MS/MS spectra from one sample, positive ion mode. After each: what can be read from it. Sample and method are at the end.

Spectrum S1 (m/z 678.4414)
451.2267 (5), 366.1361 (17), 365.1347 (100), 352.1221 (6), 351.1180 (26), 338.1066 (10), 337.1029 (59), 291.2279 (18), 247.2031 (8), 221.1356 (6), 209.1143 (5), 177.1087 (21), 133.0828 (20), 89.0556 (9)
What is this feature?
Best ion formula, uncertain: C34H64NO12+. The call may need more than this one scan. tR 6.7 min.

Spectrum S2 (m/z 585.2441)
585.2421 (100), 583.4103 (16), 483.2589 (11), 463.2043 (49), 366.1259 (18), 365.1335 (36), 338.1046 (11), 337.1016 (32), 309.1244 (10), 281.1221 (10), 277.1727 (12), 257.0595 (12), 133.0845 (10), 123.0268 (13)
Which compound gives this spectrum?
No confident formula. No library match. tR 8.4 min.

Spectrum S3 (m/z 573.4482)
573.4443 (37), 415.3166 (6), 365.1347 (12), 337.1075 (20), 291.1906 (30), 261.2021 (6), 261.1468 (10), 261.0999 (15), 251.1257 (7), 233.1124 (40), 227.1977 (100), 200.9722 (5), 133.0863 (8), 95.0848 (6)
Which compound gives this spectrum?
Small ions: 133.0863 C6H13O3+, 95.0848 C7H11+. No confident formula. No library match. tR 11.8 min.

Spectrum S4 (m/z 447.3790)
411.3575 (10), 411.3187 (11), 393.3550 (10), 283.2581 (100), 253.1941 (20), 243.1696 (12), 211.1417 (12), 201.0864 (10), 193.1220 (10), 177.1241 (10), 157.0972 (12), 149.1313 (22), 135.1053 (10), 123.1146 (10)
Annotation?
Best ion formula, uncertain: C29H51O3+. This scan alone may not settle the call. Much of the strong signal is not assigned to this ion. tR 8.8 min.

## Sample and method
Organism: Homo sapiens
Instrument: maXis
Study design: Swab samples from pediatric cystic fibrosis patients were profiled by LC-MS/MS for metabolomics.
Clinical group: pediatric cystic fibrosis
Method: maXis LC-MS/MS
Study: Pediatric CF samples
Keywords: Cystic fibrosis, pediatric
